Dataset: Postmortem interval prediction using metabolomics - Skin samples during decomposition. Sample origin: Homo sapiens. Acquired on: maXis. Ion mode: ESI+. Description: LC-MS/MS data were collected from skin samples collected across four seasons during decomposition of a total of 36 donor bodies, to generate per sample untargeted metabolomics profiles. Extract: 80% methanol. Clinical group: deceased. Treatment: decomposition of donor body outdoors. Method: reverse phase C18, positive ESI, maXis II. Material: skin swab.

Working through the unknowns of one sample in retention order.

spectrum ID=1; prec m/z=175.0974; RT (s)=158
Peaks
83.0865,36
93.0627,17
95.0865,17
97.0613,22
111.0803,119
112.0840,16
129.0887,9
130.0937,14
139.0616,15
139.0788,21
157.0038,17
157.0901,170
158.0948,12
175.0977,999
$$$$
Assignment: Composition C8H15O4+; not identified further. This scan alone may not settle the call.

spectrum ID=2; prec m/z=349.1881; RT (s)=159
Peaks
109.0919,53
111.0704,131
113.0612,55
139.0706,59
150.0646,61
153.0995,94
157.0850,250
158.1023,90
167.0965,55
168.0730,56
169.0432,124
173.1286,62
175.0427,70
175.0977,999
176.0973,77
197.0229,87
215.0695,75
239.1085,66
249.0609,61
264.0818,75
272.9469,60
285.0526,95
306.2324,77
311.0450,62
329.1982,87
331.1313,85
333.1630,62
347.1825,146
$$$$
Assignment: Tentative composition C16H29O8+. This scan alone may not settle the call.
Peak formulas, by exact mass: 249.0609 C9H13O8+; 175.0977 C8H15O4+; 157.0850 C8H13O3+; 113.0612 C6H9O2+

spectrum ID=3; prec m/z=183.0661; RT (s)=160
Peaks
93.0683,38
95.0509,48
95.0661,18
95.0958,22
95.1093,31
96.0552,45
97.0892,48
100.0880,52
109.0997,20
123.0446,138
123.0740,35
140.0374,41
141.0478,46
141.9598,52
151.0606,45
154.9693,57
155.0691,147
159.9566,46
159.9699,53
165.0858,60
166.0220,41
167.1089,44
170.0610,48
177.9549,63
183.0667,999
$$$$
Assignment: Likely formula C9H10O4 ([M+H]+, ion C9H11O4+).

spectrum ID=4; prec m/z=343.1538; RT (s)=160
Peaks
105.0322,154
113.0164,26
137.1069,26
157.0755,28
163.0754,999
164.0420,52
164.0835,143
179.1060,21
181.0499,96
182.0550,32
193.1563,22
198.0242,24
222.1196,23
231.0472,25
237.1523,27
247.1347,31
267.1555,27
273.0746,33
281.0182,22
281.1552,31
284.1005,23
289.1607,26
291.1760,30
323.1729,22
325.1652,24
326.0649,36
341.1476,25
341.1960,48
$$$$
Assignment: [M+H]+ of C20H22O5; best candidate, uncertain: Di(propylene glycol) dibenzoate, CC(COCC(C)OC(=O)c1ccccc1)OC(=O)c1ccccc1. Likely class: Benzene and substituted derivatives.
Peak formulas, by exact mass: 181.0499 C9H9O4+; 163.0754 C10H11O2+; 105.0322 C7H5O+
Possible structures for C20H22O5 [M+H]+ (probability): Di(propylene glycol) dibenzoate, CC(COCC(C)OC(=O)c1ccccc1)OC(=O)c1ccccc1 57%; 2-(2-benzoyloxypropoxy)propyl benzoate, CC(COC(=O)c1ccccc1)OCC(C)OC(=O)c1ccccc1 11%; 3-(3-benzoyloxypropoxy)propyl benzoate, O=C(OCCCOCCCOC(=O)c1ccccc1)c1ccccc1 10%; 2-(1-benzoyloxypropan-2-yloxy)propyl benzoate, CC(COC(=O)c1ccccc1)OC(C)COC(=O)c1ccccc1 9%; not listed 13%

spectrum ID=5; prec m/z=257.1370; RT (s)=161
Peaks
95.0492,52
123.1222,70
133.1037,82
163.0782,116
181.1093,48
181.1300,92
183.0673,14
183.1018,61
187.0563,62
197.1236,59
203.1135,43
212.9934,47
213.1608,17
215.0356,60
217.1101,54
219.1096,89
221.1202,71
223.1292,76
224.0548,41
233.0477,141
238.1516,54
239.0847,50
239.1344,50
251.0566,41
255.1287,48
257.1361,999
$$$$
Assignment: Tentative composition C13H21O5+. This ion alone may not settle the call.

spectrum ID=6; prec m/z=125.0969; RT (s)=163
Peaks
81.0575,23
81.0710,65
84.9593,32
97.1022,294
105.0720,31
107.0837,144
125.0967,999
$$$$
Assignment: Composition C8H13O+; not identified further. This scan alone may not settle the call.
Peak formulas, by exact mass: 125.0967 C8H13O+ (precursor); 97.1022 C7H13+ loss of CO; 81.0710 C6H9+ loss of C2H4O
Possible structures for C8H12O [M+H]+ (probability): 2,4-dimethylhexa-1,4-dien-3-one, C=C(C)C(=O)C(C)=CC 8%; 2,6-Octadienal, CC=CCCC=CC=O 3%; not listed 89%

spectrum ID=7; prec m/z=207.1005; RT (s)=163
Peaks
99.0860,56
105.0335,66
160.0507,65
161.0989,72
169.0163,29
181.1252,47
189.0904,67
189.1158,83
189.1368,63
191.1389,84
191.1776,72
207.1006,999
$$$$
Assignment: Tentative composition C10H16NaO3+. This ion alone may not settle the call.

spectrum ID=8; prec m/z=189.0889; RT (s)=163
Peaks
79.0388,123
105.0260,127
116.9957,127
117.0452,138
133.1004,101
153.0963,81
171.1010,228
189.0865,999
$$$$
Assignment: Tentative composition C10H14NaO2+. This ion alone may not settle the call.

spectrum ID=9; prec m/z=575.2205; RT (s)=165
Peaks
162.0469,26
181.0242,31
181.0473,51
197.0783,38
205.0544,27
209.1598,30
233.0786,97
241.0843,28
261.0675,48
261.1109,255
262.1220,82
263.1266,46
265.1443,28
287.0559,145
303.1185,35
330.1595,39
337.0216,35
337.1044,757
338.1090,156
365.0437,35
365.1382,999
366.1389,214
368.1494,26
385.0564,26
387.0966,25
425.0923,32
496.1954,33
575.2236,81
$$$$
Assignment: Likely formula C31H36O9 ([M+Na]+, ion C31H36NaO9+).
Peak formulas, by exact mass: 575.2236 C31H36NaO9+ (precursor); 181.0473 C7H10NaO4+

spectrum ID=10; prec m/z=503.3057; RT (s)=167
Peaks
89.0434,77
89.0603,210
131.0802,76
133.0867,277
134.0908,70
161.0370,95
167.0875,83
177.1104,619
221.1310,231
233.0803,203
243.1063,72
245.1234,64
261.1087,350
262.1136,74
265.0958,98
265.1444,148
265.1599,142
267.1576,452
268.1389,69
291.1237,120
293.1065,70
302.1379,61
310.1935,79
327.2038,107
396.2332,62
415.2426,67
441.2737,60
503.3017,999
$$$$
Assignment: Likely undecaethylene glycol, OCCOCCOCCOCCOCCOCCOCCOCCOCCOCCOCCO (C22H46O12, [M+H]+).
Peak formulas, by exact mass: 503.3017 C22H47O12+ (precursor); 441.2737 C20H41O10+ (piece *CCOCCOCCOCCOCCOCCOCCOCCOCCOCCO); 327.2038 C14H31O8+ (piece *OCCOCCOCCOCCOCCOCCOCCO); 267.1576 C15H23O4+; 265.1599 C19H21O+; 265.1444 C15H21O4+; 243.1063 C8H19O8+; 233.0803 C13H13O4+; 221.1310 C17H17+; 177.1104 C8H17O4+ (piece *CCOCCOCCOCCO); 167.0875 C13H11+; 133.0867 C6H13O3+ (piece *CCOCCOCCO); 89.0603 C4H9O2+ (piece *CCOCCO)
Possible structures for C22H46O12 [M+H]+ (probability): undecaethylene glycol, OCCOCCOCCOCCOCCOCCOCCOCCOCCOCCOCCO 83%; not listed 17%

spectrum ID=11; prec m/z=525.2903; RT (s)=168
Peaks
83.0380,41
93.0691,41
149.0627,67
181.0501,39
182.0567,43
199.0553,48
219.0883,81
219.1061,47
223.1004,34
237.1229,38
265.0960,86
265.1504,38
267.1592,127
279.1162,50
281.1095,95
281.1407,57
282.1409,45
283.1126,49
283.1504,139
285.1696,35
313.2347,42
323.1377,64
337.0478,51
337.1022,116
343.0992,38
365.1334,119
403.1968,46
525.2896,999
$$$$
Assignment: Tentative composition C22H46NaO12+. This ion alone may not settle the call.

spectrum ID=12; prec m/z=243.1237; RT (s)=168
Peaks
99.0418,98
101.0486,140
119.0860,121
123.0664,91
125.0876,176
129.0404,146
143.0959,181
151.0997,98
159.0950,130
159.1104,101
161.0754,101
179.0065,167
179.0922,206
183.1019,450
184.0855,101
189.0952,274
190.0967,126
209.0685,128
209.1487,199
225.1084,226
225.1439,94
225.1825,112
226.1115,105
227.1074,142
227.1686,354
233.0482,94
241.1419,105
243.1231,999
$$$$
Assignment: Tentative composition C12H19O5+. This scan alone may not settle the call. Some main peaks are unassigned, so the spectrum may be mixed.

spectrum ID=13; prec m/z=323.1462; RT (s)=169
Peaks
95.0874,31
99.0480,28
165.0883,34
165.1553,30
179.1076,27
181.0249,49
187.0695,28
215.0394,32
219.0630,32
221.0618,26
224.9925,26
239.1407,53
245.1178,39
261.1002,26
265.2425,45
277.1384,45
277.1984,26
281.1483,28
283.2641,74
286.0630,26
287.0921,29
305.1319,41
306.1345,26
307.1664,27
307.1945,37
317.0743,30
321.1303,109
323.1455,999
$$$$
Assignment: Tentative composition C15H24NaO6+. The call may need more than this one scan.

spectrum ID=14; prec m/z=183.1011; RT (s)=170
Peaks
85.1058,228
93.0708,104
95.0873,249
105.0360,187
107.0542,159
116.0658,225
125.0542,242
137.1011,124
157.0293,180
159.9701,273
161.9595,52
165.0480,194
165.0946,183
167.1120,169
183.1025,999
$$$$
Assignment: Tentative composition C10H15O3+. Some main peaks are unassigned, so the spectrum may be mixed.

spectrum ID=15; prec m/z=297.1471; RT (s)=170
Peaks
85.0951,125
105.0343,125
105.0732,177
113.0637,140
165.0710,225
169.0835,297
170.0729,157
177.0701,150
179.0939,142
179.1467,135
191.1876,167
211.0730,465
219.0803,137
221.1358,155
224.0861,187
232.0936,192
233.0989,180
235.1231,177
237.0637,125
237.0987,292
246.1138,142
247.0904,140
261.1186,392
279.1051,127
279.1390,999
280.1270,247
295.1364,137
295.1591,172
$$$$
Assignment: Tentative composition C19H21O3+. Some main peaks are unassigned, so the spectrum may be mixed.

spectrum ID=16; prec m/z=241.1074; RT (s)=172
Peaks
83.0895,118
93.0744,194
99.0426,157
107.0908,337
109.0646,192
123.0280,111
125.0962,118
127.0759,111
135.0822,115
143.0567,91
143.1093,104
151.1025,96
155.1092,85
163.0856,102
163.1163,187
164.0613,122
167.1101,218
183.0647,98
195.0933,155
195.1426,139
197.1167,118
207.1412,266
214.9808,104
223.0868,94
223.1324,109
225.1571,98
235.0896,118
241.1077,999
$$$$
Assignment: Neutral losses: CO2 to 197.1167, C3H2O3 to 155.1092, C5H8O4 to 109.0646. No confident formula. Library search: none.

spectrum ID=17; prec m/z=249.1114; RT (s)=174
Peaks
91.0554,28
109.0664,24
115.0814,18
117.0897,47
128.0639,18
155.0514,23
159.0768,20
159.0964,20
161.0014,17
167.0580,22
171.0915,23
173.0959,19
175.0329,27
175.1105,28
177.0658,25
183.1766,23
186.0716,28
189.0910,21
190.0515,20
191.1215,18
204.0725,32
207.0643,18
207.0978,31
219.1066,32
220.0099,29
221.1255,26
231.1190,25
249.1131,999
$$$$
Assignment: Tentative composition C14H17O4+. This scan alone may not settle the call.

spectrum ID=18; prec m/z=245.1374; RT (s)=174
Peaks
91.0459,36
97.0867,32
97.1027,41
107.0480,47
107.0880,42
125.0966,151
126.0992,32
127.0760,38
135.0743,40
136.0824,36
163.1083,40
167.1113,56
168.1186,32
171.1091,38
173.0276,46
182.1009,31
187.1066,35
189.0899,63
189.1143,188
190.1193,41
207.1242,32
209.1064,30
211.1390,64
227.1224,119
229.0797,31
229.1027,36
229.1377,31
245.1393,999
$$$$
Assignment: Composition C12H21O5+; not identified further. This scan alone may not settle the call.

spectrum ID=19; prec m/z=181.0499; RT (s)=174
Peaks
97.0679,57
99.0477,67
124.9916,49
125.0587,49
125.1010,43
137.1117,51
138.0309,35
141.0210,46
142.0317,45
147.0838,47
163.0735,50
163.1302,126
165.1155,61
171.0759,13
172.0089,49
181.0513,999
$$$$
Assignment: Tentative composition C9H9O4+. This scan alone may not settle the call.
